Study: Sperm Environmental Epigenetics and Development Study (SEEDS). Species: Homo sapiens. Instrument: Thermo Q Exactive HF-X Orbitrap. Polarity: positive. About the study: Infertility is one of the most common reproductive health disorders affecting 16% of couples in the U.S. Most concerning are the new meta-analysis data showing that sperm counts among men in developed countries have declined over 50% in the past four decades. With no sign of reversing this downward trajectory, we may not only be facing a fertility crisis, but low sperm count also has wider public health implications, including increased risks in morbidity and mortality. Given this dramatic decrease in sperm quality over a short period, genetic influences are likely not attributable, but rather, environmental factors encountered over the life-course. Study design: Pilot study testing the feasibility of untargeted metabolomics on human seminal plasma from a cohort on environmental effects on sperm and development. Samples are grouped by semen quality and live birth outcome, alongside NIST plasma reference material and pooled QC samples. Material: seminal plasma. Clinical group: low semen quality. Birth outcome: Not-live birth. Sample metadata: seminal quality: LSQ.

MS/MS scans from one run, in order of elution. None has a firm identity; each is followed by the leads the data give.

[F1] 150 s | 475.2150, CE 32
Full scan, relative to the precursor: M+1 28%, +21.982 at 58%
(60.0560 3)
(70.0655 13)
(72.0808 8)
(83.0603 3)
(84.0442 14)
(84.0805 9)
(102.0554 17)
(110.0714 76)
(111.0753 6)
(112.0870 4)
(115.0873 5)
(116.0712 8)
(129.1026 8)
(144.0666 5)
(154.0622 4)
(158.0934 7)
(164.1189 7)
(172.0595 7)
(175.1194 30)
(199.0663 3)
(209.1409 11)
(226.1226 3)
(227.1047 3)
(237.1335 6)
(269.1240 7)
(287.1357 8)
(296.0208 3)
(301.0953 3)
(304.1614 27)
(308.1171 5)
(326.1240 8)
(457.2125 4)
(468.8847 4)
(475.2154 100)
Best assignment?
Small ions: 129.1026 C6H13N2O+, 116.0712 C5H10NO2+, 115.0873 C5H11N2O+, 112.0870 C5H10N3+, 110.0714 C5H8N3+, 102.0554 C4H8NO2+, 84.0805 C5H10N+, 84.0442 C4H6NO+, 72.0808 C4H10N+, 70.0655 C4H8N+. Commonly read as 110.0714 (histidine immonium), 84.0442 (glutamate or glutamine fragment), 70.0655 (proline immonium), though other structures fit.

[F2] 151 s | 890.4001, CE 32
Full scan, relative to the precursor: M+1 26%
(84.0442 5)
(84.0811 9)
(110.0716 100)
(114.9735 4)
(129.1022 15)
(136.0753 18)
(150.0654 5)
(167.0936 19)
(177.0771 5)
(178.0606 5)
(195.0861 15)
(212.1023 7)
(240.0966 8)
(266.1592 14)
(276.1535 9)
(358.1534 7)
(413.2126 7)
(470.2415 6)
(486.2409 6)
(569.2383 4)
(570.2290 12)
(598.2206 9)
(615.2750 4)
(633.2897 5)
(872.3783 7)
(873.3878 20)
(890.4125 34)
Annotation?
Small ions: 129.1022 C6H13N2O+, 110.0716 C5H8N3+, 84.0811 C5H10N+. Commonly read as 110.0716 (histidine immonium), though other structures fit.

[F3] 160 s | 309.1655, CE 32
(70.0290 26) = C3H4NO+
(70.0653 93) = C4H8N+
(74.0236 12) = C2H4NO2+
(82.0651 5) = C5H8N+
(84.0443 11) = C4H6NO+
(84.0809 90) = C5H10N+
(88.0399 8) = C3H6NO2+
(112.0869 7)
(115.0871 5) = C5H11N2O+
(116.0707 48) = C5H10NO2+
(128.0706 25) = C6H10NO2+
(130.0513 36)
(130.0864 87) = C6H12NO2+
(136.0759 64) = C8H10NO+
(144.0658 5) = C6H10NO3+
(147.0455 6)
(147.0764 54) = C5H11N2O3+
(147.1130 5) = C6H15N2O2+
(148.1128 4) = C10H14N+
(180.1024 6) = C10H14NO2+
(181.0983 4) = C9H13N2O2+
(185.0576 4)
(196.0609 12) = C9H10NO4+
(208.0598 13)
(210.1126 35) = C11H16NO3+ loss of CH9NO4
(213.1253 18)
(225.0851 17)
(225.1247 44)
(255.1070 9)
(255.1292 8)
(272.1364 7)
(273.1466 19)
(276.0849 5)
(291.1580 100)
(293.1151 5)
(309.1667 56) = C12H25N2O7+ precursor
Identity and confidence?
C12H25N2O7+; most likely C12H24N2O7 as [M+H]+. No structure assigned. Estimated probability 0.94. The spectrum may be mixed.
Ranked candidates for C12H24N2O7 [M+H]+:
fructosyl-lysine, NC(CCCCNCC(=O)C(O)C(O)C(O)CO)C(=O)O 0.21
NCCCCC(NCC1(O)OC(CO)C(O)C1O)C(=O)O 0.03
not listed 0.76

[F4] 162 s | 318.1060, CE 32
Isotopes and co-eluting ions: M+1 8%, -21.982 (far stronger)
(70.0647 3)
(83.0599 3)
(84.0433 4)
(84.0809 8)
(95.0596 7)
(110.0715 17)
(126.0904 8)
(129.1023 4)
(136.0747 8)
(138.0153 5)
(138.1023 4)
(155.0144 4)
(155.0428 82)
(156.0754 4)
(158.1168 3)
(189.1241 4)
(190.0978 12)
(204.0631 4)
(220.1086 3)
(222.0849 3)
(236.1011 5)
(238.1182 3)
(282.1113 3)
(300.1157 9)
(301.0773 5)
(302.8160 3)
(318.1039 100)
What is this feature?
Small ions: 129.1023 C6H13N2O+, 110.0715 C5H8N3+, 84.0809 C5H10N+. Commonly read as 110.0715 (histidine immonium), though other structures fit. Candidate ion formulas, none certain: C13H17N3NaO5+ (68% of fragment height).

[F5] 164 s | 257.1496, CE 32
(70.0651 11) = C4H8N+
(72.0808 3)
(82.0652 11) = C5H8N+
(84.0442 4)
(84.0810 12) = C5H10N+
(86.0959 6) = C5H12N+
(97.0285 9) = C5H5O2+
(108.0444 52) = C6H6NO+
(110.0714 11)
(125.0503 4)
(125.0711 68) = C6H9N2O+
(126.0779 5)
(130.0856 6) = C6H12NO2+
(149.0233 16)
(158.1177 6) = C8H16NO2+ loss of C4H5NO2
(164.1075 3)
(192.0646 4)
(194.1165 7)
(200.9177 3)
(210.1107 5)
(212.1290 9) = C11H18NO3+ loss of CH3NO
(240.0865 100)
(254.1259 3)
What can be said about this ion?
Ion formula probably C12H21N2O4+. Estimated probability 0.89. The spectrum may be mixed.

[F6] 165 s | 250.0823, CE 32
(70.0652 7) = C4H8N+
(72.0811 6)
(84.0436 9) = C4H6NO+
(86.0598 8) = C4H8NO+
(88.0393 11) = C3H6NO2+
(95.0606 13) = C5H7N2+
(97.0280 6) = C5H5O2+
(100.0219 10)
(101.0248 10)
(106.0498 6) = C3H8NO3+
(110.0718 18) = C5H8N3+
(116.0166 9)
(119.0489 22) = C8H7O+
(123.0444 54) = C7H7O2+
(126.0551 8) = C6H8NO2+
(127.0367 5)
(130.0508 12) = C5H8NO3+
(136.0751 6) = C8H10NO+
(142.0505 9) = C6H8NO3+
(144.1015 5)
(147.0471 32)
(152.0717 6) = C8H10NO2+ loss of C3H2N2O2
(156.0770 6)
(160.0605 6)
(162.1026 31) = C9H12N3+ loss of C2O4
(163.0261 5)
(165.0547 100) = C9H9O3+ loss of C2H3N3O
(172.0610 26) = C7H10NO4+ loss of C4H2N2
(186.1112 5)
(203.0489 7)
(204.0514 70)
(204.0996 16)
(206.0914 10)
(214.0683 6)
(219.0947 9)
(232.0783 27)
Which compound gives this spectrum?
Ion formula probably C11H12N3O4+. Estimated probability 0.83. The spectrum may be mixed.

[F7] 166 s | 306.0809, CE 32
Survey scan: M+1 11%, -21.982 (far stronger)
(174.0388 100) = C5H5N5NaO+
(306.0808 33) = C10H13N5NaO5+ precursor
Which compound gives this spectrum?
[M+Na]+ of C10H13N5O5; a weak lead is Guanosine, Nc1nc2c(ncn2C2OC(CO)C(O)C2O)c(=O)[nH]1 or something close to it. Estimated probability 0.52.
Ranked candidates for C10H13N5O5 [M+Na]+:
Guanosine, Nc1nc2c(ncn2C2OC(CO)C(O)C2O)c(=O)[nH]1 0.48
Crotonoside, Nc1nc(O)nc2c1ncn2C1OC(CO)C(O)C1O 0.04
not listed 0.48

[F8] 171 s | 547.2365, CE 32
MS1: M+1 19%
(60.0444 31) = C2H6NO+
(72.0808 78) = C4H10N+
(84.0443 36) = C4H6NO+
(84.0809 34) = C5H10N+
(86.0964 23) = C5H12N+
(88.0385 7) = C3H6NO2+
(101.0709 24) = C4H9N2O+
(102.0552 8) = C4H8NO2+
(105.0659 41) = C3H9N2O2+
(110.0715 95) = C5H8N3+
(120.0806 7) = C8H10N+
(129.1024 91) = C6H13N2O+
(130.0501 45) = C5H8NO3+
(130.1056 8)
(147.0765 100) = C5H11N2O3+
(173.0559 12) = C6H9N2O4+
(181.0620 24)
(199.0698 12)
(209.1379 9) = C9H21O5+
(216.0980 13) = C8H14N3O4+
(221.1012 8)
(226.1215 10) = C13H14N4+•
(227.0656 10) = C9H11N2O5+
(240.1381 7) = C16H18NO+
(246.1443 15) = C10H20N3O4+
(263.8368 6)
(272.1285 7) = C16H18NO3+
(278.7390 6)
(284.0886 15) = C11H14N3O6+
(337.1531 19)
(355.1609 67)
(373.1705 20) = C14H29O11+
(383.1581 19)
(401.1741 9)
(529.2297 9)
(547.2402 38) = C21H35N6O11+ precursor
Which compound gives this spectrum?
C21H35N6O11+; most likely C21H34N6O11 as [M+H]+. No structure assigned. A better scan would help confirm this. Estimated probability 0.88.
Ranked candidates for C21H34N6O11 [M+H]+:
CC(C)C(NC(=O)CNC(=O)C(CC(=O)O)NC(=O)C(N)CCC(=O)O)C(=O)NC(CCC(N)=O)C(=O)O (in silico) 0.11
not listed 0.89

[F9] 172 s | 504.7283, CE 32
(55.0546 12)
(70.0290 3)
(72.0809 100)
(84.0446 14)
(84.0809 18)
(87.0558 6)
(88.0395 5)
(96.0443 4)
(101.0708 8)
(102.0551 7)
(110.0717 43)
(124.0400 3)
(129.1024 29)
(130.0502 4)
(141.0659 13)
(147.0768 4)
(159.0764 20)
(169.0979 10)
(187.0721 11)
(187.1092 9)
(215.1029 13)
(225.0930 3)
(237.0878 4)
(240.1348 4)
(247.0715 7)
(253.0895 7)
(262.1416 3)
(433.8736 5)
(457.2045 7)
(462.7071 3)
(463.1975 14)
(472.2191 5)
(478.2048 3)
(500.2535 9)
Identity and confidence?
Small ions: 169.0979 C8H13N2O2+, 159.0764 C6H11N2O3+, 141.0659 C6H9N2O2+, 129.1024 C6H13N2O+, 110.0717 C5H8N3+, 102.0551 C4H8NO2+, 101.0708 C4H9N2O+, 88.0395 C3H6NO2+, 87.0558 C3H7N2O+, 84.0809 C5H10N+, 84.0446 C4H6NO+, 72.0809 C4H10N+, 55.0546 C4H7+. Commonly read as 110.0717 (histidine immonium), 84.0809 (lysine or pipecolate immonium), though other structures fit. The spectrum may be mixed.

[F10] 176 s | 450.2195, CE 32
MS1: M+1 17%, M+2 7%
(55.0545 5) = C4H7+
(60.0445 12) = C2H6NO+
(72.0808 100) = C4H10N+
(74.0603 11) = C3H8NO+
(84.0444 16) = C4H6NO+
(84.0808 24) = C5H10N+
(87.0554 5) = C3H7N2O+
(101.0709 6) = C4H9N2O+
(102.0552 4) = C4H8NO2+
(110.0722 13) = C5H8N3+
(116.0707 6) = C5H10NO2+
(127.0501 6) = C5H7N2O2+
(129.1024 36) = C6H13N2O+
(130.0504 7) = C5H8NO3+
(131.0818 22) = C5H11N2O2+
(143.0826 5) = C6H11N2O2+
(147.0768 7) = C5H11N2O3+
(159.1130 14) = C7H15N2O2+
(161.0920 20) = C6H13N2O3+
(163.0711 22) = C5H11N2O4+
(171.0766 25) = C7H11N2O3+
(181.0612 3)
(186.1245 5) = C8H16N3O2+
(187.1077 27) = C8H15N2O3+
(189.0875 26) = C7H13N2O4+
(203.1043 4)
(214.1194 4)
(234.1082 6) = C8H16N3O5+
(242.1139 6) = C10H16N3O4+
(262.1399 22) = C10H20N3O5+
(270.1447 55) = C12H20N3O4+
(288.1544 13)
(357.1778 6) = C15H25N4O6+ loss of C2H7NO3
(375.1887 11) = C15H27N4O7+ loss of C2H5NO2
(432.2073 3)
(450.2212 8) = C17H32N5O9+ precursor
Best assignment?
C17H32N5O9+; most likely C17H31N5O9 as [M+H]+. No structure assigned. Class: Polypeptides. A better scan would help confirm this. Estimated probability 0.93.

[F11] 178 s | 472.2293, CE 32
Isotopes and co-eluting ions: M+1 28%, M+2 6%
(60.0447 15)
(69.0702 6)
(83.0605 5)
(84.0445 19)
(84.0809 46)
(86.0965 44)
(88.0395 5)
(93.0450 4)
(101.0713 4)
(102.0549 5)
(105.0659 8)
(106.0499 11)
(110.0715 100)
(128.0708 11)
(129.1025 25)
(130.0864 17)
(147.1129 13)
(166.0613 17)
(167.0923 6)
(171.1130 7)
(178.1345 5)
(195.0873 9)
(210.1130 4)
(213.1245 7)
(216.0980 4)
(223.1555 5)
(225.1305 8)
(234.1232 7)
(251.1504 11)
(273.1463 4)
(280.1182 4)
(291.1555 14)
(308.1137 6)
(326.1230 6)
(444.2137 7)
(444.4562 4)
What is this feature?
Small ions: 171.1130 C8H15N2O2+, 147.1129 C6H15N2O2+, 130.0864 C6H12NO2+, 129.1025 C6H13N2O+, 128.0708 C6H10NO2+, 110.0715 C5H8N3+, 106.0499 C3H8NO3+, 105.0659 C3H9N2O2+, 86.0965 C5H12N+, 84.0809 C5H10N+, 84.0445 C4H6NO+, 83.0605 C4H7N2+, 69.0702 C5H9+, 60.0447 C2H6NO+. Commonly read as 110.0715 (histidine immonium), 86.0965 (leucine or isoleucine immonium), 84.0809 (lysine or pipecolate immonium), though other structures fit.

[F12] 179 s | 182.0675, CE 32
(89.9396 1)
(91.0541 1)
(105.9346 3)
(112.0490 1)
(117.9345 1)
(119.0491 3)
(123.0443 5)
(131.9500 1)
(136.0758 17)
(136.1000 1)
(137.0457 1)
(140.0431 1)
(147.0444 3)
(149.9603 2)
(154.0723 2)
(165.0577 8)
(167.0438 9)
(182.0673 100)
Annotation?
Composition C6H8N5O2+; not identified further. A better scan would help confirm this. The spectrum may be mixed.

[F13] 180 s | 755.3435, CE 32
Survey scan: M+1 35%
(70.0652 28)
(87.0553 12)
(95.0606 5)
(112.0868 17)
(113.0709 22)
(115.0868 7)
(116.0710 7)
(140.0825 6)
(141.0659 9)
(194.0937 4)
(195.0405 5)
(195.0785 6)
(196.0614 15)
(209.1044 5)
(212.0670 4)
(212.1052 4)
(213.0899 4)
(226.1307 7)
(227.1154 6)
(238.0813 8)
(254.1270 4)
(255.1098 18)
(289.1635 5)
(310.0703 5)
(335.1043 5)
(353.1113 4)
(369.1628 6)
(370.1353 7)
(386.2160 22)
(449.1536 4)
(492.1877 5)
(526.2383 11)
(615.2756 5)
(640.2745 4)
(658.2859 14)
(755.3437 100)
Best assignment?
Small ions: 141.0659 C6H9N2O2+, 116.0710 C5H10NO2+, 115.0868 C5H11N2O+, 113.0709 C5H9N2O+, 112.0868 C5H10N3+, 95.0606 C5H7N2+, 87.0553 C3H7N2O+, 70.0652 C4H8N+. Commonly read as 70.0652 (proline immonium), though other structures fit.

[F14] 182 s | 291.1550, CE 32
(55.0547 8) = C4H7+
(60.0450 4) = C2H6NO+
(70.0652 19) = C4H8N+
(72.0809 24) = C4H10N+
(82.0650 6) = C5H8N+
(83.0606 4) = C4H7N2+
(84.0447 15) = C4H6NO+
(84.0808 70) = C5H10N+
(86.0964 6) = C5H12N+
(88.0396 23) = C3H6NO2+
(99.0917 7) = C5H11N2+
(102.0552 11) = C4H8NO2+
(106.0505 7) = C3H8NO3+
(110.0239 6) = C5H4NO2+
(110.0716 91)
(112.0881 12)
(127.0869 18) = C6H11N2O+
(128.0707 20) = C6H10NO2+
(130.0510 8) = C5H8NO3+
(130.0863 58) = C6H12NO2+
(142.0871 6) = C7H12NO2+
(152.0713 14) = C8H10NO2+
(187.1086 17) = C8H15N2O3+
(208.0628 7)
(210.1119 19) = C11H16NO3+ loss of CH7NO3
(213.1252 14)
(218.8717 8)
(221.1066 6)
(225.0890 8)
(225.1298 27)
(239.1545 5)
(245.1222 8)
(249.0997 5)
(255.1400 5)
(273.1439 10) = C12H21N2O5+ loss of H2O
(291.1569 100) = C12H23N2O6+ precursor
Which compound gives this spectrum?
Composition C12H23N2O6+; not identified further. Another ion of the same compound would help confirm this. Estimated probability 0.96. The spectrum may be mixed.

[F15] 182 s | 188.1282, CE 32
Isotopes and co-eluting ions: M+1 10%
(86.0601 10) = C4H8NO+
(100.0757 3)
(142.1228 100) = C8H16NO+ loss of CH2O2
(188.1289 6) = C9H18NO3+ precursor
What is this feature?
C9H18NO3+; most likely C9H17NO3 as [M+H]+. No structure assigned. Class: Carboxylic acids and derivatives. Estimated probability 0.74.

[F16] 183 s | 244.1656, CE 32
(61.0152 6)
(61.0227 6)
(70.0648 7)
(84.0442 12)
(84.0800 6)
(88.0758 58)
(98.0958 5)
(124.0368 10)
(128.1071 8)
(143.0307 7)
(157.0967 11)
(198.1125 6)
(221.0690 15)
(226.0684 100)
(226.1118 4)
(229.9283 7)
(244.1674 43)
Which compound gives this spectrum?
Ion formula probably C11H22N3O3+. This spectrum alone may not be enough to confirm it. The spectrum may be mixed.
